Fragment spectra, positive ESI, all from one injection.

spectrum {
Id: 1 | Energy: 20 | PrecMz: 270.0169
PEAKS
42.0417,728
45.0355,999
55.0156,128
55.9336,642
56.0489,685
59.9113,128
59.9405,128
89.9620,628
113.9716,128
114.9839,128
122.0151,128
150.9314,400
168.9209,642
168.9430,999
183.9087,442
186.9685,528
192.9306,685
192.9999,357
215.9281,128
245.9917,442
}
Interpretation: Likely inorganic or metal-containing ion. The spectrum may be mixed. RT 21.6 min.

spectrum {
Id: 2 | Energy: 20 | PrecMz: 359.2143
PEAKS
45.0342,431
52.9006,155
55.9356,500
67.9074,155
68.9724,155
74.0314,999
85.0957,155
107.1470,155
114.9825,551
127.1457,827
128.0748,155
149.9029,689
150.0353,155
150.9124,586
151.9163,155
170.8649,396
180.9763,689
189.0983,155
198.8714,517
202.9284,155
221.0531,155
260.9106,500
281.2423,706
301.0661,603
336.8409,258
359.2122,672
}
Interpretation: Low-mass fragments fit 127.1457 C9H19+, 45.0342 C2H5O+. RT 21.6 min.

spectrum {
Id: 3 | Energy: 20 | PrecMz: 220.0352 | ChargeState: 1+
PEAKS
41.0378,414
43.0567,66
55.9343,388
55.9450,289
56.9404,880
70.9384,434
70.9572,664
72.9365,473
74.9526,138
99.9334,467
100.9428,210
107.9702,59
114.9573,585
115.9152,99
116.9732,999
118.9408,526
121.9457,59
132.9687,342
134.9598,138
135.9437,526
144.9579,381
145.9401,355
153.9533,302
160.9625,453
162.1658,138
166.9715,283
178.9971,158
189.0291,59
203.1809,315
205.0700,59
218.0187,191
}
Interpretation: Likely inorganic or metal-containing ion. The spectrum may be mixed. RT 21.6 min.

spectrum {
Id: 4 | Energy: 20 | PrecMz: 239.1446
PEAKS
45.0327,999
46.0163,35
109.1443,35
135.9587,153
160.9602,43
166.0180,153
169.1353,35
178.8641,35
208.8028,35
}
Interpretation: Low-mass fragments fit 45.0327 C2H5O+. Formula candidates: C14H23OS+ (score 0.10, explains 34%); C10H23O6+ (score 0.09, explains 34%). RT 21.6 min.

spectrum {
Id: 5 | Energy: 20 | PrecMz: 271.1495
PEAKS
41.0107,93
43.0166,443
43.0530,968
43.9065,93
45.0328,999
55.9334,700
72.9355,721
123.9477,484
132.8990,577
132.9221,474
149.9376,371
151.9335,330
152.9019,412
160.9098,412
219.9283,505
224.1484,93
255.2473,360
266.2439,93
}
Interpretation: Low-mass fragments fit 45.0328 C2H5O+, 43.0530 C3H7+, 43.0166 C2H3O+. RT 21.6 min.

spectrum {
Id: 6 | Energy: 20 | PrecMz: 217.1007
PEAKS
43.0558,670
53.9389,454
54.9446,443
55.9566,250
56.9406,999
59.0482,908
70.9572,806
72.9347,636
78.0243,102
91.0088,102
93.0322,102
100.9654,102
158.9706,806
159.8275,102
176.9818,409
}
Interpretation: Likely inorganic or metal-containing ion. A better scan would help confirm this. RT 21.6 min.

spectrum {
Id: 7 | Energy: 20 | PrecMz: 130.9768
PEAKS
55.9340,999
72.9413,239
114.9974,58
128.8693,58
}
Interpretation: Likely inorganic or metal-containing ion. RT 21.6 min.

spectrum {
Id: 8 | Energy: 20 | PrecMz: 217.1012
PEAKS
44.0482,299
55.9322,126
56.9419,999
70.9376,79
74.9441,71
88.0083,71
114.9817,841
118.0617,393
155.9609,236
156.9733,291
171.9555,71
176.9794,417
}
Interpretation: Likely inorganic or metal-containing ion. A better scan would help confirm this. RT 21.7 min.

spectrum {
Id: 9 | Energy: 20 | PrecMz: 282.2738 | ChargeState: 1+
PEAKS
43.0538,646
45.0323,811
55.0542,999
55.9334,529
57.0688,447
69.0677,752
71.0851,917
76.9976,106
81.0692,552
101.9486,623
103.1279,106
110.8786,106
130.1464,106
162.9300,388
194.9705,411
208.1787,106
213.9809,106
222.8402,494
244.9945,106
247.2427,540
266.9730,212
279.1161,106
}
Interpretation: The ion is C18H36NO+. A better scan would help confirm this. RT 21.7 min.
Peak assignments: 247.2427 C18H31+ loss of H2O + NH3 | 81.0692 C6H9+ | 71.0851 C5H11+ | 69.0677 C5H9+ | 57.0688 C4H9+ | 55.0542 C4H7+ | 45.0323 C2H5O+ | 43.0538 C3H7+

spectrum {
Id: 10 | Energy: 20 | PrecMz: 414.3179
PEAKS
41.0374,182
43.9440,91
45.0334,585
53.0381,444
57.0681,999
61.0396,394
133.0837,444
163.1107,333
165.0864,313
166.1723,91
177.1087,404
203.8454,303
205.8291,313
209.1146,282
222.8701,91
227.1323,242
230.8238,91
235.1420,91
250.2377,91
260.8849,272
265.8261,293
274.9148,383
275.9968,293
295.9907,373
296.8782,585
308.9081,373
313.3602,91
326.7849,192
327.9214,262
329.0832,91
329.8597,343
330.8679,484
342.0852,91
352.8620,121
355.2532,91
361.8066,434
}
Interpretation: Best ion formula, uncertain: C23H44NO5+. A better scan would help confirm this. Much of the strong signal is not assigned to this ion. RT 21.7 min.

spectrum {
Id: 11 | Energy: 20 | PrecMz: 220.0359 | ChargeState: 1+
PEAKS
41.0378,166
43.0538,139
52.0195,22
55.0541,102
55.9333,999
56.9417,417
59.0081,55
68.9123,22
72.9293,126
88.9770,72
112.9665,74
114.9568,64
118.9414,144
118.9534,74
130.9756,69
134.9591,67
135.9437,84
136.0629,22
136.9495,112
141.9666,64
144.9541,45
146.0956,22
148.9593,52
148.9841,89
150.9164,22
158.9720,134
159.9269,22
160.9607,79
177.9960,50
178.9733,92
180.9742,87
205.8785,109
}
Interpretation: Likely inorganic or metal-containing ion. RT 21.7 min.

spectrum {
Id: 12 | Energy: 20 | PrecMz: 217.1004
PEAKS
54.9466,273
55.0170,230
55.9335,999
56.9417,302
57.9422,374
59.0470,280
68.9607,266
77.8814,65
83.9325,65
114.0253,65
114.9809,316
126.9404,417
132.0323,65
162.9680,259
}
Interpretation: Likely inorganic or metal-containing ion. A better scan would help confirm this. RT 21.7 min.

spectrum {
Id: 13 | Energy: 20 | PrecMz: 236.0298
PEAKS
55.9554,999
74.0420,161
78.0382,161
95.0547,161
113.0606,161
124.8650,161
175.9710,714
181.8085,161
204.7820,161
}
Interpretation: Likely inorganic or metal-containing ion. RT 21.7 min.

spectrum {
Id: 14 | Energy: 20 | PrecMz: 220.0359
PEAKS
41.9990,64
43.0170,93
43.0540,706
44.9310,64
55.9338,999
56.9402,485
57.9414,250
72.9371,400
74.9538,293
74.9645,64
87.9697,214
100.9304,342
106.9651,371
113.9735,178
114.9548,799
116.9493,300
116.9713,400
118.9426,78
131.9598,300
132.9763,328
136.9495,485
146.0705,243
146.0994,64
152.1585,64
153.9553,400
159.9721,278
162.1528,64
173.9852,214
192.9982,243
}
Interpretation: Likely inorganic or metal-containing ion. RT 21.7 min.

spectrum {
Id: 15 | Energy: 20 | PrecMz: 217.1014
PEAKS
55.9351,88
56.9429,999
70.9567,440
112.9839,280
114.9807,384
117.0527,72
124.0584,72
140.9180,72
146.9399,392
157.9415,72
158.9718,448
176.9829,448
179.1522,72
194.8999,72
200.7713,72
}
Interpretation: Likely inorganic or metal-containing ion. A better scan would help confirm this. RT 21.7 min.

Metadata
Source: Homo sapiens
MS platform: Bruker TIMS tof MS
Study design: Evaluates filter aided sample preparation (FASP) as a way to isolate both protein and metabolite fractions from one urine sample. Metabolite profiles of FASP filtrate and FASP residue (concentrate) are compared with untreated raw urine by LC-MS.
Extract: untreated raw urine
Material: urine
Run details: chromatography: Reversed phase; Bruker Intensity Solo 1.8 C18-2 (2.1 × 100 mm 1.8 μm 90 Å); sample source: Urine
Data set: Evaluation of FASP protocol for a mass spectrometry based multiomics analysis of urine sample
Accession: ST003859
